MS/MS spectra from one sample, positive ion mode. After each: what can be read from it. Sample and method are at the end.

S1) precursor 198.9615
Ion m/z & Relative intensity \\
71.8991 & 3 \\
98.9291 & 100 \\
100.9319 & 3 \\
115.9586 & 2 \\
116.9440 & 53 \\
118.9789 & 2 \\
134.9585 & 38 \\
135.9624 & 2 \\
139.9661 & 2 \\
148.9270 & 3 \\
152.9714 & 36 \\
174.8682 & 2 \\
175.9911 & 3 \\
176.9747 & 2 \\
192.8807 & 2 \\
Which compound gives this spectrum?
Reads as inorganic or metal-containing ion. Elutes at 555 s.

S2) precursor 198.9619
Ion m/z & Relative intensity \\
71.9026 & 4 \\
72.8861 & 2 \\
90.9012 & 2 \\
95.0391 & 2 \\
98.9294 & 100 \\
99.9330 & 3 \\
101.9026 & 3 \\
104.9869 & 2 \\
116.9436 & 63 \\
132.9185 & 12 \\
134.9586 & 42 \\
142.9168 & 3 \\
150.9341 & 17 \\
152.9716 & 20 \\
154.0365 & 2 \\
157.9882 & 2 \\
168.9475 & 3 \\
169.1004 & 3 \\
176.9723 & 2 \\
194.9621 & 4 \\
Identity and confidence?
Reads as inorganic or metal-containing ion. Elutes at 212 s.

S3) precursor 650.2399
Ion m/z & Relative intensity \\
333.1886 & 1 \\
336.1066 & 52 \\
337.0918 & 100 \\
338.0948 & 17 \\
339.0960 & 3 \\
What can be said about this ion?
Tentative formulas, best first: C24H41N3NaO16+ (score 0.16, explains 100%); C38H36NO9+ (score 0.16, explains 95%). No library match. Elutes at 283 s.

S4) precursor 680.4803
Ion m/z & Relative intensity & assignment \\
383.1309 & 3 &  \\
439.1962 & 15 &  \\
440.1995 & 5 &  \\
495.2605 & 88 &  \\
496.2622 & 27 &  \\
497.2680 & 4 &  \\
498.2758 & 1 &  \\
519.2600 & 1 &  \\
551.3251 & 100 & C34H48O4P+ \\
552.3277 & 38 &  \\
553.3312 & 9 &  \\
607.3901 & 100 & C38H56O4P+ \\
608.3929 & 37 &  \\
609.3990 & 9 &  \\
610.3983 & 1 &  \\
663.4543 & 58 & C42H64O4P+ \\
664.4563 & 25 &  \\
665.4622 & 5 &  \\
What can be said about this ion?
Tentatively Tris(2,4-di-tert-butylphenyl)phosphate, CC(C)(C)c1ccc(OP(=O)(Oc2ccc(C(C)(C)C)cc2C(C)(C)C)Oc2ccc(C(C)(C)C)cc2C(C)(C)C)c(C(C)(C)C)c1 (C42H63O4P, [M+NH4]+). Class: Organic phosphoric acids and derivatives. Elutes at 497 s.
Structure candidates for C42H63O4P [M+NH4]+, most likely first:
- Tris(2,4-di-tert-butylphenyl)phosphate, CC(C)(C)c1ccc(OP(=O)(Oc2ccc(C(C)(C)C)cc2C(C)(C)C)Oc2ccc(C(C)(C)C)cc2C(C)(C)C)c(C(C)(C)C)c1 (69%)
- tris(3,5-ditert-butylphenyl) phosphate, CC(C)(C)c1cc(OP(=O)(Oc2cc(C(C)(C)C)cc(C(C)(C)C)c2)Oc2cc(C(C)(C)C)cc(C(C)(C)C)c2)cc(C(C)(C)C)c1 (4%)
- none of these (27%)

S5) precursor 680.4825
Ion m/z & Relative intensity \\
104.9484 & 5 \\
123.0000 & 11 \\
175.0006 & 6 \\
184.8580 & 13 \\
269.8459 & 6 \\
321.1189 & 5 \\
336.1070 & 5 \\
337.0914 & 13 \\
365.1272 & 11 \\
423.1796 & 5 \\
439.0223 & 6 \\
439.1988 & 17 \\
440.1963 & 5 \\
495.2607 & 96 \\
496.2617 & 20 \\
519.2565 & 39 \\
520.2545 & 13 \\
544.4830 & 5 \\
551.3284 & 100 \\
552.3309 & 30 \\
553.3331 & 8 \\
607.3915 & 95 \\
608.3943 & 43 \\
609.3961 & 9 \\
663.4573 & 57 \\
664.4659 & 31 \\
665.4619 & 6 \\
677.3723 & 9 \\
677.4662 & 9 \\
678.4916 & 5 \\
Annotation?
[M+NH4]+ of C42H63O4P; probably Tris(2,4-di-tert-butylphenyl)phosphate, CC(C)(C)c1ccc(OP(=O)(Oc2ccc(C(C)(C)C)cc2C(C)(C)C)Oc2ccc(C(C)(C)C)cc2C(C)(C)C)c(C(C)(C)C)c1 or a near isomer. Elutes at 453 s.

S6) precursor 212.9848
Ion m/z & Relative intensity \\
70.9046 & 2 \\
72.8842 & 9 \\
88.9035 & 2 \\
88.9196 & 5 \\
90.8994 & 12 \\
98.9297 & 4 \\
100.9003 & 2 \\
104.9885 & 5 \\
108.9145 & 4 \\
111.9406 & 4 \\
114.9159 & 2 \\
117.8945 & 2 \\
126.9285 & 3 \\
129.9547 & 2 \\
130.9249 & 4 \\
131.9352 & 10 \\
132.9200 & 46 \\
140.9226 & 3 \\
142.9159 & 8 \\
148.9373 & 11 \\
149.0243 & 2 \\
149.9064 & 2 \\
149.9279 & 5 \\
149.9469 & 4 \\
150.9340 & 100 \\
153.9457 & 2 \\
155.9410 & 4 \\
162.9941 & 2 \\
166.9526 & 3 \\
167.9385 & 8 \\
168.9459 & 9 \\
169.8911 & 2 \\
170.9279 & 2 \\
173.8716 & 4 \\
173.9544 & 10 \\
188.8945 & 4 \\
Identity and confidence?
Reads as inorganic or metal-containing ion. Elutes at 597 s.

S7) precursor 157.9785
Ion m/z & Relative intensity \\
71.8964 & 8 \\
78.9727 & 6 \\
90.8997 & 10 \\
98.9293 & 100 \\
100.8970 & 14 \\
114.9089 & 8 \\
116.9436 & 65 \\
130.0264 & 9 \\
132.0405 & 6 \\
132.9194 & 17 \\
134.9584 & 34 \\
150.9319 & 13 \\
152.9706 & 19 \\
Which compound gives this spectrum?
Reads as inorganic or metal-containing ion. Elutes at 157 s.

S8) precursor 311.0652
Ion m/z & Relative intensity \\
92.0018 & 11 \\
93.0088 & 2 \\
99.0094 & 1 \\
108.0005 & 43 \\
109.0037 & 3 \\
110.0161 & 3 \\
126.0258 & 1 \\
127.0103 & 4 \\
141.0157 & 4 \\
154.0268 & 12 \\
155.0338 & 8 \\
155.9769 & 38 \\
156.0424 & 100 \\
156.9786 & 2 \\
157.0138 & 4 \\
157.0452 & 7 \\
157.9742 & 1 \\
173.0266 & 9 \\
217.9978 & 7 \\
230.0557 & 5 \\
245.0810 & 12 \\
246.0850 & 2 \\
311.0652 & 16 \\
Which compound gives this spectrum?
Tentative formulas, best first: C9H16N2O8P+ (score 0.22, explains 82%). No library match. Elutes at 206 s.

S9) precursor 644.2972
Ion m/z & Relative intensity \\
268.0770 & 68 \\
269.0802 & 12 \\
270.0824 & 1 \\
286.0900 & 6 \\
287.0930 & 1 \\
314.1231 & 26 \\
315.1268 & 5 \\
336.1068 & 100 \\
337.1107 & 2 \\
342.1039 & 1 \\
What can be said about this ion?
Tentative formulas, best first: C30H46NO14+ (score 0.09, explains 100%). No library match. Elutes at 273 s.

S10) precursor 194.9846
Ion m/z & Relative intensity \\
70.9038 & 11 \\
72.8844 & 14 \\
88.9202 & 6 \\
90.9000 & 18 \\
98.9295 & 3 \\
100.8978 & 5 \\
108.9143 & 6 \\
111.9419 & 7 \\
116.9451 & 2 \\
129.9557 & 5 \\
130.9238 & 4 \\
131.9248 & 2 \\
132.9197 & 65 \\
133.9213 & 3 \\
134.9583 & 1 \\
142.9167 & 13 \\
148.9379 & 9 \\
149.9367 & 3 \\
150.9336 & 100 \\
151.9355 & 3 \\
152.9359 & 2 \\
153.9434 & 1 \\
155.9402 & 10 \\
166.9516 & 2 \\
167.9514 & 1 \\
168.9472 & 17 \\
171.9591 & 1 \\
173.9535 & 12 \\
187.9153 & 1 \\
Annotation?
Reads as inorganic or metal-containing ion. Elutes at 582 s.

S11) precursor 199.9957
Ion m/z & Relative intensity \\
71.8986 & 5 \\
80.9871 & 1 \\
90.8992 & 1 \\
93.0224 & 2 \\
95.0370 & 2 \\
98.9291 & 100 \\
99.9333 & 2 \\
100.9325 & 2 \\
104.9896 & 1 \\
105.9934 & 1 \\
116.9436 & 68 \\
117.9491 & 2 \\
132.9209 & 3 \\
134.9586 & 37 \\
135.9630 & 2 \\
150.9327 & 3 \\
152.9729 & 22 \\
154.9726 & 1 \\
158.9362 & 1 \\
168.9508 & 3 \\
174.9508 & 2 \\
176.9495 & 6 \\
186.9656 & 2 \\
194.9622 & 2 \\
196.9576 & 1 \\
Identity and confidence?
Reads as inorganic or metal-containing ion. Elutes at 151 s.

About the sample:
Acquired on: impact HD
Sample: run type: pooled QC
Title: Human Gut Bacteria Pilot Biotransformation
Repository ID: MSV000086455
